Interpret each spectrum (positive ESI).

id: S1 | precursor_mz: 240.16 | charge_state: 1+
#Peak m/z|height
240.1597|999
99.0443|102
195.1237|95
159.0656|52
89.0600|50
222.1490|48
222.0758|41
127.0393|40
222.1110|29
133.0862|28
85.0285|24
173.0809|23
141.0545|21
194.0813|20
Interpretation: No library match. Formula: undetermined. By mass alone: 141.0545 C7H9O3+, 133.0862 C6H13O3+, 127.0393 C6H7O3+, 99.0443 C5H7O2+, 89.0600 C4H9O2+, 85.0285 C4H5O2+. Commonly read as 133.0862 (polyethylene glycol unit), 89.0600 (polyethylene glycol unit), though other structures fit. RT = 1.4 min

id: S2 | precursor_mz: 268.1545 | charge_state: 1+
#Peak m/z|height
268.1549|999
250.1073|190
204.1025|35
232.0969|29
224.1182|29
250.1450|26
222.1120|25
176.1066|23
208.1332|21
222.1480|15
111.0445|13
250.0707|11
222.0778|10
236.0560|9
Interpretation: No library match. Formula: undetermined. By mass alone: 111.0445 C6H7O2+. RT = 1.9 min

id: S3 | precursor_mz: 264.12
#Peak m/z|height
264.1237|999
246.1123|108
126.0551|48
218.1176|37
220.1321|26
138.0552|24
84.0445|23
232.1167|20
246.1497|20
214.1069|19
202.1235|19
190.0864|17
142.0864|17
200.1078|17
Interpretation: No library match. Formula: undetermined. By mass alone: 142.0864 C7H12NO2+, 138.0552 C7H8NO2+, 126.0551 C6H8NO2+, 84.0445 C4H6NO+. Commonly read as 84.0445 (glutamate or glutamine fragment), though other structures fit. RT = 1.5 min

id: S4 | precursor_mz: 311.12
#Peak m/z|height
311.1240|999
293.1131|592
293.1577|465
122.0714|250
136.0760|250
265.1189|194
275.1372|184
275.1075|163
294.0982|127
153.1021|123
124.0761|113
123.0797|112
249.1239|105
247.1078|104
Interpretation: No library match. Formula: undetermined. By mass alone: 153.1021 C8H13N2O+, 136.0760 C8H10NO+, 124.0761 C7H10NO+. Commonly read as 136.0760 (tyrosine immonium), though other structures fit. RT = 1.7 min

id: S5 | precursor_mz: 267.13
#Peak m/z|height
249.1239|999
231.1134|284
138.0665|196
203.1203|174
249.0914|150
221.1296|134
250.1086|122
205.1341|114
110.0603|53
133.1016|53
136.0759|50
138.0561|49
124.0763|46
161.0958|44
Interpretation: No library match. Formula: undetermined. By mass alone: 110.0603 C6H8NO+. RT = 1.4 min

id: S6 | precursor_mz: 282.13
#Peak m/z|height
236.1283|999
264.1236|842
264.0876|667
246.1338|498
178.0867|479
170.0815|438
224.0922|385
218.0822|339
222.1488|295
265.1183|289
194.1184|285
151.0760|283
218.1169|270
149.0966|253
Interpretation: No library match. Formula: undetermined. By mass alone: 170.0815 C8H12NO3+. RT = 1.9 min

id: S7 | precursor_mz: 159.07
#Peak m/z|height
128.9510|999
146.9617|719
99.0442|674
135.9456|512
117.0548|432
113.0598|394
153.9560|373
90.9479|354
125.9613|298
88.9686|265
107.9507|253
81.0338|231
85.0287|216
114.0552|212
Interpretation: Reads as inorganic or metal-containing ion. A better scan would help confirm this. Estimated probability 0.78. RT = 1.9 min

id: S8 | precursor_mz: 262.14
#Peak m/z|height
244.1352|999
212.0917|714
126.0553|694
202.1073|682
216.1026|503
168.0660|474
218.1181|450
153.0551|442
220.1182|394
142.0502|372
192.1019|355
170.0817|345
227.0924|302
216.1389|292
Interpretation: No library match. Formula: undetermined. By mass alone: 170.0817 C8H12NO3+, 168.0660 C8H10NO3+, 153.0551 C8H9O3+, 142.0502 C6H8NO3+, 126.0553 C6H8NO2+. RT = 1.8 min

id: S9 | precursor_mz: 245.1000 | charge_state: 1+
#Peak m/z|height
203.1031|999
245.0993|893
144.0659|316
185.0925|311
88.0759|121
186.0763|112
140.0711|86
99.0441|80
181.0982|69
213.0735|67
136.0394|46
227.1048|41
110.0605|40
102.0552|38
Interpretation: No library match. Formula: undetermined. By mass alone: 140.0711 C7H10NO2+, 88.0759 C4H10NO+. RT = 1.4 min

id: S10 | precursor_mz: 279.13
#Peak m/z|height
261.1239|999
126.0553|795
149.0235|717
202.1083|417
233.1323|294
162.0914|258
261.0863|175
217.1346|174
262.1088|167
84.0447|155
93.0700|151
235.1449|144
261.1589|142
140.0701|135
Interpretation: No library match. Formula: undetermined. By mass alone: 126.0553 C6H8NO2+, 93.0700 C7H9+, 84.0447 C4H6NO+. Commonly read as 84.0447 (glutamate or glutamine fragment), though other structures fit. RT = 1.8 min

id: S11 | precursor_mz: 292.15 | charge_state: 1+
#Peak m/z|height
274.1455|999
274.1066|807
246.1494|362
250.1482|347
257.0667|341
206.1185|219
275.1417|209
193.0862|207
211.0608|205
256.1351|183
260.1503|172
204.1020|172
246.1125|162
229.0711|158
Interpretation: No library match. Formula: undetermined. RT = 1.7 min

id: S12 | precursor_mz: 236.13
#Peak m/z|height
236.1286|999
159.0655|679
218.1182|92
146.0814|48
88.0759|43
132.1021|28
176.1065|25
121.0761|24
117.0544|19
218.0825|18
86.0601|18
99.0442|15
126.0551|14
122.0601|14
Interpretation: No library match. Formula: undetermined. By mass alone: 146.0814 C6H12NO3+, 88.0759 C4H10NO+. RT = 1.5 min

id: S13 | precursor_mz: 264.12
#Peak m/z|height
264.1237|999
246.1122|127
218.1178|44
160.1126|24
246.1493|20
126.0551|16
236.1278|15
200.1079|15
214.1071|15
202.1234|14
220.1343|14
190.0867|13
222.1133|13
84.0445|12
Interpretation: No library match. Formula: undetermined. By mass alone: 126.0551 C6H8NO2+, 84.0445 C4H6NO+. RT = 1.9 min

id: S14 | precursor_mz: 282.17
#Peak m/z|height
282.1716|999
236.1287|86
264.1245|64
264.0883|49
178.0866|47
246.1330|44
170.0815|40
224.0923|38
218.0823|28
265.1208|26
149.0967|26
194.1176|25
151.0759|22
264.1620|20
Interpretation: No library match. Formula: undetermined. By mass alone: 170.0815 C8H12NO3+, 151.0759 C9H11O2+, 149.0967 C10H13O+. RT = 1.9 min

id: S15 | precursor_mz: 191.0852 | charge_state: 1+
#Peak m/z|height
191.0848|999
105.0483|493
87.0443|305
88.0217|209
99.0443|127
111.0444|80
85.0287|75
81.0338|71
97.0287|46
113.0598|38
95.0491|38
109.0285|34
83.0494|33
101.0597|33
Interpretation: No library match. Formula: undetermined. By mass alone: 113.0598 C6H9O2+, 101.0597 C5H9O2+, 99.0443 C5H7O2+, 87.0443 C4H7O2+, 85.0287 C4H5O2+, 83.0494 C5H7O+. RT = 1.8 min

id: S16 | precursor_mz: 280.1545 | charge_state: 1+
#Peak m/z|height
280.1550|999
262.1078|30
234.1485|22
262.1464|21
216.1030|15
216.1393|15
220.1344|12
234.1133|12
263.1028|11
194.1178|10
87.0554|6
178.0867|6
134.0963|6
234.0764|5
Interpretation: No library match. Formula: undetermined. By mass alone: 134.0963 C9H12N+, 87.0554 C3H7N2O+. RT = 1.5 min

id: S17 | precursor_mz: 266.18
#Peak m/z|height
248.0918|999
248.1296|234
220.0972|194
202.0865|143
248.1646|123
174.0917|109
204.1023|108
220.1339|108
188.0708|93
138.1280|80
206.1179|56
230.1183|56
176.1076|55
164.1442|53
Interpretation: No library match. Formula: undetermined. RT = 1.6 min

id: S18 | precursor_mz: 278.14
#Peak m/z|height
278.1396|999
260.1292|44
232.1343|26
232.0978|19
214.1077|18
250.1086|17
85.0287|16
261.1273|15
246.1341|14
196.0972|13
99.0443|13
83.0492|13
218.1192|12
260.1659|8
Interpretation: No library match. Formula: undetermined. By mass alone: 99.0443 C5H7O2+, 85.0287 C4H5O2+, 83.0492 C5H7O+. RT = 1.4 min

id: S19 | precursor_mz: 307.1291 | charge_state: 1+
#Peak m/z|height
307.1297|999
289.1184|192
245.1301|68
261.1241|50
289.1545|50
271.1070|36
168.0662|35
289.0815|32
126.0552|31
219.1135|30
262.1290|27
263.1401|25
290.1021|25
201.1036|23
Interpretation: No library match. Formula: undetermined. By mass alone: 168.0662 C8H10NO3+, 126.0552 C6H8NO2+. RT = 1.9 min

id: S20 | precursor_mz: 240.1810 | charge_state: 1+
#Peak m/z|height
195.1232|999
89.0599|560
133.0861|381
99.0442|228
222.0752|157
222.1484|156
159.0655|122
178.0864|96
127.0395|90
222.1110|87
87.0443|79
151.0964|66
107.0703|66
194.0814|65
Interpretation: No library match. Formula: undetermined. By mass alone: 107.0703 C4H11O3+. RT = 1.5 min

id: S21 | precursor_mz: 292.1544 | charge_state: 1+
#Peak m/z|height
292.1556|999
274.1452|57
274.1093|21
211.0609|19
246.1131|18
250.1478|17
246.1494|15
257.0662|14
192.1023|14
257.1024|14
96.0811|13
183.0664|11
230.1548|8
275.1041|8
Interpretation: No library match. Formula: undetermined. By mass alone: 96.0811 C6H10N+. RT = 1.8 min

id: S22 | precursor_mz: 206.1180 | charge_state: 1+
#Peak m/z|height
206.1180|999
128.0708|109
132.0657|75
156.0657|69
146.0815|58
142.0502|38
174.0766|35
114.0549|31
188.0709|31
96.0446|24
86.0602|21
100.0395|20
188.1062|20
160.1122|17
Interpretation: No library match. Formula: undetermined. By mass alone: 160.1122 C11H14N+, 128.0708 C6H10NO2+, 114.0549 C5H8NO2+, 100.0395 C4H6NO2+, 96.0446 C5H6NO+, 86.0602 C4H8NO+. RT = 1.5 min

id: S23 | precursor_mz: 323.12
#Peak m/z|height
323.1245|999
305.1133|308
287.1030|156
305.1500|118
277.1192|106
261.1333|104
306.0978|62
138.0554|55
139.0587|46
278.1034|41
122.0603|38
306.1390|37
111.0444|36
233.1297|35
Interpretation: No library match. Formula: undetermined. By mass alone: 138.0554 C7H8NO2+, 122.0603 C7H8NO+, 111.0444 C6H7O2+. RT = 2.0 min

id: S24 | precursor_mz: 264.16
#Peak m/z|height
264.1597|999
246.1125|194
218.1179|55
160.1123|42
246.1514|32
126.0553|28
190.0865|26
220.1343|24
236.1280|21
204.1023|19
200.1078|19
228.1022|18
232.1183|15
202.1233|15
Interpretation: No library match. Formula: undetermined. By mass alone: 160.1123 C11H14N+, 126.0553 C6H8NO2+. RT = 1.9 min

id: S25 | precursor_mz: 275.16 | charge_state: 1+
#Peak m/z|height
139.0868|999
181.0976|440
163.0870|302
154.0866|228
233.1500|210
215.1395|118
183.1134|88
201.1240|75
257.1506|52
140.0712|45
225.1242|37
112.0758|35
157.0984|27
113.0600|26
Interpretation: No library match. Formula: undetermined. By mass alone: 154.0866 C8H12NO2+, 139.0868 C7H11N2O+. RT = 1.7 min

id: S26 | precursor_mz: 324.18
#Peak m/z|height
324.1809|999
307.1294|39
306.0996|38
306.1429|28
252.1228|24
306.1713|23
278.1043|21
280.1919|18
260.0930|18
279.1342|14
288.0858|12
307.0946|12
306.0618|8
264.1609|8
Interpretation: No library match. Formula: undetermined. RT = 1.8 min

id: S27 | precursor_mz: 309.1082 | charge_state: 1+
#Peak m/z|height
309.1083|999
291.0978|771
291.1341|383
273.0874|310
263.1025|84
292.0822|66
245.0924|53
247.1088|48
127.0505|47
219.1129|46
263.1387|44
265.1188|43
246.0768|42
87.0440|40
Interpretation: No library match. Formula: undetermined. By mass alone: 127.0505 C5H7N2O2+, 87.0440 C4H7O2+. RT = 1.5 min

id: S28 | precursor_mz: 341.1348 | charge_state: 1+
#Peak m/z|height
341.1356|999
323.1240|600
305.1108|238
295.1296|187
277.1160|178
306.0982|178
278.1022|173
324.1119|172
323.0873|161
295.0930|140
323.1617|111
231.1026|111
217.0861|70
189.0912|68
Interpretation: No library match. Formula: undetermined. RT = 1.6 min

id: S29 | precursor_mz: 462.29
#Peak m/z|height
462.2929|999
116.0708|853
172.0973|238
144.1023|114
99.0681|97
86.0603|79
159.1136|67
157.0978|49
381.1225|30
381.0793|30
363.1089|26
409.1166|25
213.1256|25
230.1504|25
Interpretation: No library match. Formula: undetermined. By mass alone: 172.0973 C8H14NO3+, 159.1136 C7H15N2O2+, 157.0978 C7H13N2O2+, 144.1023 C7H14NO2+, 116.0708 C5H10NO2+, 86.0603 C4H8NO+. RT = 1.7 min

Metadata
Source given for the study: environmental samples
Mass spectrometer: Q Exactive
Sample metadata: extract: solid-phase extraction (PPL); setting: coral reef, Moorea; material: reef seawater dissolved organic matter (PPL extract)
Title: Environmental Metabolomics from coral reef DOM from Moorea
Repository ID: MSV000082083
